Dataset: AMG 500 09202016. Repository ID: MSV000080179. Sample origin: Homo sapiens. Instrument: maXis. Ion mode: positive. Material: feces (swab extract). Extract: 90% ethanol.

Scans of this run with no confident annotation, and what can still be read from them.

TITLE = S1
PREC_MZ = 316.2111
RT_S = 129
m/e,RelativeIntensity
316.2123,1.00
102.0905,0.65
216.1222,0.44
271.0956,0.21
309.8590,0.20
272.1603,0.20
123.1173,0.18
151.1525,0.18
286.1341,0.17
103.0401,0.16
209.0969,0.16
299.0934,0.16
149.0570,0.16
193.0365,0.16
Low-mass fragments fit 102.0905 C5H12NO+.

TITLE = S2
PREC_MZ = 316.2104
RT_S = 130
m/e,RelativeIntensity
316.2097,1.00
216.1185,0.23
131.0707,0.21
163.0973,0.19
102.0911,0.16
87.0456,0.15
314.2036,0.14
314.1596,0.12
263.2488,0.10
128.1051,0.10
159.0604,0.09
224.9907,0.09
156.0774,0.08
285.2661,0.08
Tentative composition C16H30NO5+. A better scan would help confirm this.

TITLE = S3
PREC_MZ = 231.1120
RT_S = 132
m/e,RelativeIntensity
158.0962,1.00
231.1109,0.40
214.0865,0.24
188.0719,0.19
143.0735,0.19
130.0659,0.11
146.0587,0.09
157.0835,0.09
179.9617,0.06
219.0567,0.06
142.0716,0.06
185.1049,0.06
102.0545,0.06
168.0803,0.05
[M+H]+ of C13H14N2O2; best candidate, uncertain: Tetrahydroharman-3-carboxylic acid, CC1NC(C(=O)O)Cc2c1[nH]c1ccccc21. A better scan would help confirm this.
Chance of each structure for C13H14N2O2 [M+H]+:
  Tetrahydroharman-3-carboxylic acid, CC1NC(C(=O)O)Cc2c1[nH]c1ccccc21, p=0.70
  none of these, p=0.30
Fragment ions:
  102.0545 C4H8NO2+
  146.0587 C9H8NO+
  158.0962 C11H12N+
  168.0803 C12H10N+
  231.1109 precursor

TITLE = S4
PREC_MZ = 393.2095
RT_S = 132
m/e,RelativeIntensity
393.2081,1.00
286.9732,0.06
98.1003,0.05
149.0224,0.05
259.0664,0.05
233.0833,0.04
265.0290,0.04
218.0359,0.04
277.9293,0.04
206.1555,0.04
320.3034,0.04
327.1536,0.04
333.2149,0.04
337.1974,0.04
Tentative composition C16H34NaO9+. Another ion of the same compound would help confirm this.

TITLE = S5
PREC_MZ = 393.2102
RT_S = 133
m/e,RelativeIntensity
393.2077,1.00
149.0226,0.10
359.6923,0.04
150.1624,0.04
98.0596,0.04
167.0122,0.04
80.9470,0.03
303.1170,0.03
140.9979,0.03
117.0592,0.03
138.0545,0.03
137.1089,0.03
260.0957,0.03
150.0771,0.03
Low-mass fragments fit 138.0545 C7H8NO2+, 98.0596 C5H8NO+.

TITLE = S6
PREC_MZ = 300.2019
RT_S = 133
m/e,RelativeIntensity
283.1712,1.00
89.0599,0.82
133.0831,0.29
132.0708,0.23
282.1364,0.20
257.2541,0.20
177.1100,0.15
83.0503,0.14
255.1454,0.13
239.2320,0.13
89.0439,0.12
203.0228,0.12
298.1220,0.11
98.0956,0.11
Tentative composition C12H30NO7+. A better scan would help confirm this.

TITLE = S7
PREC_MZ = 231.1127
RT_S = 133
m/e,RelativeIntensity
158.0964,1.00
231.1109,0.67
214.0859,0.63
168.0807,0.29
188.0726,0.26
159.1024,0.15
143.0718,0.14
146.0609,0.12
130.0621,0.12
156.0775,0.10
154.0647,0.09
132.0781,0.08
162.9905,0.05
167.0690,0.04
[M+H]+ of C13H14N2O2, probably Tetrahydroharman-3-carboxylic acid, CC1NC(C(=O)O)Cc2c1[nH]c1ccccc21. Class: Harmala alkaloids. A better scan would help confirm this.
Chance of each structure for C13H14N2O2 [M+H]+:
  Tetrahydroharman-3-carboxylic acid, CC1NC(C(=O)O)Cc2c1[nH]c1ccccc21, p=0.80
  none of these, p=0.20
Fragment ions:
  143.0718 C10H9N+•
  154.0647 C11H8N+
  158.0964 C11H12N+
  168.0807 C12H10N+
  214.0859 C13H12NO2+
  231.1109 precursor

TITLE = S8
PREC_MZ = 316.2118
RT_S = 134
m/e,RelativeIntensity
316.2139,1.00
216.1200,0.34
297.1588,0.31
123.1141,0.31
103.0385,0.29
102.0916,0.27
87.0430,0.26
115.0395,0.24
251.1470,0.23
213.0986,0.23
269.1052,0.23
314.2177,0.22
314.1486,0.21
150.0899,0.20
Low-mass fragments fit 103.0385 C4H7O3+, 87.0430 C4H7O2+.
